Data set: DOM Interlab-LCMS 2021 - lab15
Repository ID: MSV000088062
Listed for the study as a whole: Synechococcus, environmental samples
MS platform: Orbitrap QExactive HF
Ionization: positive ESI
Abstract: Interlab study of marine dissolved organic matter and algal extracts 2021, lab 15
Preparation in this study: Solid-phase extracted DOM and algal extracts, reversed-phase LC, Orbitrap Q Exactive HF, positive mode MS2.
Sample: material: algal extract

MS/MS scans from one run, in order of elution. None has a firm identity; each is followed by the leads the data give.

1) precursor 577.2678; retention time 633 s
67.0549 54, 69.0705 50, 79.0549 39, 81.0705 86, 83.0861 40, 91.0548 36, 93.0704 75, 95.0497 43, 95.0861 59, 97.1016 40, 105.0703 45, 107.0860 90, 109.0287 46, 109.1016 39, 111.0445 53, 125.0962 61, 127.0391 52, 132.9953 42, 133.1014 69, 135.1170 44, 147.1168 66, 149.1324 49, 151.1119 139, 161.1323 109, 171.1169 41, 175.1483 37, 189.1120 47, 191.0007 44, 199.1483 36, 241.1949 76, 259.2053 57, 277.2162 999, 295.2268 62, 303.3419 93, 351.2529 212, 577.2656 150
Low-mass fragments fit 151.1119 C10H15O+, 147.1168 C11H15+, 133.1014 C10H13+, 127.0391 C6H7O3+, 125.0962 C8H13O+, 111.0445 C6H7O2+, 107.0860 C8H11+, 95.0861 C7H11+, 93.0704 C7H9+, 81.0705 C6H9+, 69.0705 C5H9+, 67.0549 C5H7+. Formula: undetermined. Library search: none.

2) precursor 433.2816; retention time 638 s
136.0620 48, 137.0460 999 C5H5N4O+, 141.1275 24, 279.2319 23, 415.2703 235 C23H35N4O3+, 433.2817 168 precursor
Tentative composition C23H37N4O4+.

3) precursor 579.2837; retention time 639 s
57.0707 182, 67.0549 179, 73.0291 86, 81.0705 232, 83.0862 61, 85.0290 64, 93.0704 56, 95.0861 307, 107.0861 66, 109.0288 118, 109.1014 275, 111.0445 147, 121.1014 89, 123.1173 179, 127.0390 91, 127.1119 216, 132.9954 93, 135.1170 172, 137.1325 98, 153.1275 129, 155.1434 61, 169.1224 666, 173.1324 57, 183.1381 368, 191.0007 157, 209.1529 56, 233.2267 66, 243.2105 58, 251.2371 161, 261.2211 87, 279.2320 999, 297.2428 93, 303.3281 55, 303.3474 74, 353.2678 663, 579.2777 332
Low-mass fragments fit 155.1434 C10H19O+, 153.1275 C10H17O+, 137.1325 C10H17+, 135.1170 C10H15+, 127.1119 C8H15O+, 127.0390 C6H7O3+, 123.1173 C9H15+, 121.1014 C9H13+, 111.0445 C6H7O2+, 109.1014 C8H13+, 109.0288 C6H5O2+, 107.0861 C8H11+, 95.0861 C7H11+, 93.0704 C7H9+, 85.0290 C4H5O2+, 83.0862 C6H11+, 81.0705 C6H9+, 73.0291 C3H5O2+, 67.0549 C5H7+, 57.0707 C4H9+. Formula: undetermined. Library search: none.

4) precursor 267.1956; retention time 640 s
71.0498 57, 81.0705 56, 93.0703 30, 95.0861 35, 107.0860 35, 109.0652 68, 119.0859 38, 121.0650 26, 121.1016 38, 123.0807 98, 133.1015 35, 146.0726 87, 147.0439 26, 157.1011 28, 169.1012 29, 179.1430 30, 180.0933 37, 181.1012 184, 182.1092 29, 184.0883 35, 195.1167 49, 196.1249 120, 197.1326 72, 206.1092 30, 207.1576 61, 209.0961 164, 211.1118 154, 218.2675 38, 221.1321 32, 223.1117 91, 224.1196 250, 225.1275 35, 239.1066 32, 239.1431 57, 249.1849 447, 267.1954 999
Likely formula C16H26O3 ([M+H]+, ion C16H27O3+).

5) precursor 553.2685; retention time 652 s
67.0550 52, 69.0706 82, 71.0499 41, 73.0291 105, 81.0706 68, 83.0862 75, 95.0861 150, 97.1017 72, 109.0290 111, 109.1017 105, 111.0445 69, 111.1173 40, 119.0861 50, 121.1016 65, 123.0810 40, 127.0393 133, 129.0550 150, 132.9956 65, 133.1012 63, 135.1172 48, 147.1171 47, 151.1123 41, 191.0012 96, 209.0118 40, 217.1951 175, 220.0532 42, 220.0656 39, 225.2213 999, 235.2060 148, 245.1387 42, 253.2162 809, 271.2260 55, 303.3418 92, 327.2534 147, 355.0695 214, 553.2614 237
Low-mass fragments fit 133.1012 C10H13+, 129.0550 C6H9O3+, 127.0393 C6H7O3+, 121.1016 C9H13+, 119.0861 C9H11+, 111.0445 C6H7O2+, 109.1017 C8H13+, 109.0290 C6H5O2+, 97.1017 C7H13+, 95.0861 C7H11+, 83.0862 C6H11+, 81.0706 C6H9+, 73.0291 C3H5O2+, 69.0706 C5H9+, 67.0550 C5H7+. Formula: undetermined. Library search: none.

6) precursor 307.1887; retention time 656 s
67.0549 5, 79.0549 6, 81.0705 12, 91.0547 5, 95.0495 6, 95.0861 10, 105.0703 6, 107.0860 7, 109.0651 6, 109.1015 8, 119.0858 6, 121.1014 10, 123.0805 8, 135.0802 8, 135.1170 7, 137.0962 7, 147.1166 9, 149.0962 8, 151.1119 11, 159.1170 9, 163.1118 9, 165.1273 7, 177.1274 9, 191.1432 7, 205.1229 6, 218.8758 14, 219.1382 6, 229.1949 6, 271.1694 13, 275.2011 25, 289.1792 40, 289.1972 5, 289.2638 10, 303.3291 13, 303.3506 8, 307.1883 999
Losses from the precursor: H2O to 289.1792, 2 H2O to 271.1694. Low-mass fragments fit 159.1170 C12H15+, 151.1119 C10H15O+, 137.0962 C9H13O+, 135.1170 C10H15+, 123.0805 C8H11O+, 121.1014 C9H13+, 109.1015 C8H13+, 109.0651 C7H9O+, 107.0860 C8H11+, 105.0703 C8H9+, 95.0861 C7H11+, 95.0495 C6H7O+, 91.0547 C7H7+, 81.0705 C6H9+, 79.0549 C6H7+, 67.0549 C5H7+. Formula: undetermined. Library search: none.

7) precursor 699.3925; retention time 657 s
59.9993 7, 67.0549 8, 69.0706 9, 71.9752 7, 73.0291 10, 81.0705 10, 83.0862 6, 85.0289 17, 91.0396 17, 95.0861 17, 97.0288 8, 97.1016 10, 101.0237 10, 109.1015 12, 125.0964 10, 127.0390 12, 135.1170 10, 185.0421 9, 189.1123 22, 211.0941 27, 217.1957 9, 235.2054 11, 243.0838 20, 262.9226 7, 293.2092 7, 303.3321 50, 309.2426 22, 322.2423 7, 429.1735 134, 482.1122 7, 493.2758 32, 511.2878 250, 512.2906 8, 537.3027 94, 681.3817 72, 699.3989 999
Low-mass fragments fit 95.0861 C7H11+, 91.0396 C3H7O3+, 85.0289 C4H5O2+. Formula: undetermined. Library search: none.

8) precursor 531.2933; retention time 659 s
57.0706 145 C4H9+, 71.0862 132 C5H11+, 75.0447 449 C3H7O2+, 81.0341 138 C5H5O+, 81.0705 46 C6H9+, 85.1017 92 C6H13+, 95.0860 79 C7H11+, 97.1017 43 C7H13+, 98.9847 393 H4O4P+, 99.0447 54 C5H7O2+, 109.0288 444 C6H5O2+, 117.0918 36, 119.0858 40, 123.0805 38, 127.0392 103 C6H7O3+, 133.1015 52 C10H13+, 136.0709 42, 137.0459 110 C4H9O5+, 148.9114 38, 155.0102 115 C3H8O5P+, 159.0979 39, 163.0602 160 C6H11O5+, 173.0209 60 C3H10O6P+, 180.1422 37, 183.8121 36, 221.1034 243 C9H17O6+, 224.7732 59, 235.1193 87 C10H19O6+, 249.1350 50 C11H21O6+, 261.0370 999 C6H14O9P+, 271.2636 233 C17H35O2+, 303.3284 59, 303.3467 79, 327.8018 47, 369.2404 70 C17H38O6P+, 531.2955 534 precursor
Likely the lipid LPI O-14:0 (C23H47O11P, [M+H]+).

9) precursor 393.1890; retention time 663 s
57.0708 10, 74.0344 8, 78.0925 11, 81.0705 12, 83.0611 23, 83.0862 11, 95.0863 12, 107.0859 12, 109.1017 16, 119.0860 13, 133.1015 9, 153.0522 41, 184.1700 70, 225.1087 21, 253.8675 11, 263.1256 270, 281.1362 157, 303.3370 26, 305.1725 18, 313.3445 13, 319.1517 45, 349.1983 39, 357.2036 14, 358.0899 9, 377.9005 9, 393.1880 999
Low-mass fragments fit 109.1017 C8H13+, 83.0611 C4H7N2+. Formula: undetermined. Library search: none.

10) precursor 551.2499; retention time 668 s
57.0706 27, 67.0550 21, 81.0705 32, 93.0704 24, 95.0861 36, 109.1017 39, 121.1014 72 C9H13+, 125.0965 43 C8H13O+, 135.1171 36, 139.1117 31, 141.1276 35, 145.1014 22, 149.0212 27, 163.1121 39, 181.1224 40 C11H17O2+, 191.1074 23, 227.1278 32, 230.9935 47, 245.1389 52 C12H21O5+, 249.0040 58, 251.2010 55 C16H27O2+, 303.3466 21, 325.2351 999 C17H34NaO4+, 341.0519 38, 551.2464 178 precursor
A weak lead: SQMG 14:0, C23H44O11S, [M+Na]+.

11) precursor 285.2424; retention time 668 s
55.0550 10 C4H7+, 57.0343 48 C3H5O+, 57.0707 149 C4H9+, 67.0550 30 C5H7+, 69.0706 48 C5H9+, 71.0863 148 C5H11+, 81.0705 69 C6H9+, 83.0862 29 C6H11+, 85.1018 107 C6H13+, 89.0603 16, 95.0861 103 C7H11+, 97.1017 28 C7H13+, 103.0759 20 C5H11O2+, 109.1016 60 C8H13+, 111.1173 21 C8H15+, 121.1013 7 C9H13+, 123.1171 30 C9H15+, 131.0857 8 C10H11+, 133.1013 8 C10H13+, 137.1329 13 C10H17+, 159.0807 7, 185.0960 7, 187.1120 8, 199.1491 7, 211.1481 8, 211.2057 55 C14H27O+, 215.1440 7, 229.2164 51 C14H29O2+, 243.1133 15, 243.1376 7, 257.1287 14, 257.1535 11, 267.1386 12, 267.1750 10, 270.2428 10, 285.2427 999 precursor
Likely formula C17H34O4 ([M+H-H2O]+, ion C17H33O3+). Likely class: Glycerolipids.

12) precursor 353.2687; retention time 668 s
55.0187 68 C3H3O+, 57.0343 50 C3H5O+, 57.0707 94 C4H9+, 67.0550 161 C5H7+, 69.0706 300 C5H9+, 71.0862 89 C5H11+, 79.0549 84 C6H7+, 81.0706 293 C6H9+, 83.0862 207 C6H11+, 93.0705 181 C7H9+, 95.0861 310 C7H11+, 97.0654 66 C6H9O+, 97.1018 120 C7H13+, 107.0860 144 C8H11+, 109.1016 218 C8H13+, 121.1015 246 C9H13+, 123.1172 126 C9H15+, 131.0858 47 C10H11+, 135.1170 270 C10H15+, 137.1326 100 C10H17+, 141.1276 137 C9H17O+, 145.1015 48 C11H13+, 149.1329 77 C11H17+, 151.1483 53 C11H19+, 153.1276 610 C10H17O+, 167.1432 52 C11H19O+, 169.1589 115 C11H21O+, 183.1384 233 C11H19O2+, 233.2266 133 C17H29+, 243.2113 74 C18H27+, 251.2371 255 C17H31O+, 261.2216 260 C18H29O+, 279.2321 514 C18H31O2+, 303.3286 91, 303.3506 56, 353.2686 999 precursor
A weak lead: MG 18:2;O, C21H38O5, [M+H-H2O]+.

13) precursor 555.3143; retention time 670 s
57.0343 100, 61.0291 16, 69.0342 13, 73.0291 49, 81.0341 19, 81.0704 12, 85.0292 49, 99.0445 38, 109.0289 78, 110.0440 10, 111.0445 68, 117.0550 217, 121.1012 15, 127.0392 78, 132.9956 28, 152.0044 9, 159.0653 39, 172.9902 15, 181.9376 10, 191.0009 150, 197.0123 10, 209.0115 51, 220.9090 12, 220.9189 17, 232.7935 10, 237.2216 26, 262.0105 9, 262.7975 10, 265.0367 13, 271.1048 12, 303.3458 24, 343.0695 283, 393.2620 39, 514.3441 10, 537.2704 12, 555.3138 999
Losses from the precursor: C6H10O5 to 393.2620. Low-mass fragments fit 127.0392 C6H7O3+, 121.1012 C9H13+, 117.0550 C5H9O3+, 111.0445 C6H7O2+, 109.0289 C6H5O2+, 99.0445 C5H7O2+, 85.0292 C4H5O2+, 81.0341 C5H5O+, 73.0291 C3H5O2+, 61.0291 C2H5O2+, 57.0343 C3H5O+. Formula: undetermined. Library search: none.

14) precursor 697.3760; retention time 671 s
67.0549 9 C5H7+, 69.0342 7, 81.0704 7, 85.0292 7, 91.0397 5, 97.0289 9 C5H5O2+, 97.1016 10 C7H13+, 107.0859 7, 121.1013 7, 123.1171 6, 125.0965 21 C8H13O+, 126.0553 6, 137.0460 7, 189.1123 13 C9H17O4+, 203.0527 8 C6H12NaO6+, 211.0944 23 C9H16NaO4+, 217.9222 25, 243.0847 25 C9H16NaO6+, 251.2009 12 C16H27O2+, 253.1035 6, 283.2585 6, 291.1927 26, 303.3410 37, 309.7628 7, 347.2202 17 C19H32NaO4+, 358.3665 5, 427.1564 6, 429.1734 171 C18H30NaO10+, 451.4306 6, 480.2907 6, 509.2723 195 C25H42NaO9+, 511.2886 39 C25H44NaO9+, 535.3249 23 C28H48NaO8+, 549.5937 6, 621.4977 6, 697.3773 999 precursor
Likely formula C34H58O13 ([M+Na]+, ion C34H58NaO13+).

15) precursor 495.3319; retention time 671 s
55.0550 152 C4H7+, 67.0550 137 C5H7+, 69.0706 107 C5H9+, 79.0549 112 C6H7+, 81.0705 306 C6H9+, 83.0861 212 C6H11+, 85.1019 64 C6H13+, 93.0705 168 C7H9+, 95.0860 310 C7H11+, 97.1017 561 C7H13+, 107.0860 211 C8H11+, 109.1015 205 C8H13+, 113.0964 81 C7H13O+, 121.1017 185 C9H13+, 123.0808 98 C8H11O+, 123.1171 100 C9H15+, 125.0964 999 C8H13O+, 135.0806 112 C9H11O+, 135.1170 131 C10H15+, 137.0961 91 C9H13O+, 141.1275 149 C9H17O+, 149.1325 65 C11H17+, 153.0912 86 C9H13O2+, 155.1066 228 C9H15O2+, 189.1123 377 C9H17O4+, 191.1047 59, 203.1278 60 C10H19O4+, 205.1949 128 C15H25+, 223.2062 166 C15H27O+, 227.1278 317 C12H19O4+, 233.1902 143 C16H25O+, 245.1383 82 C12H21O5+, 251.2008 637 C16H27O2+, 269.2109 77, 303.3403 269, 495.3307 986 precursor
Tentative composition C28H47O7+.
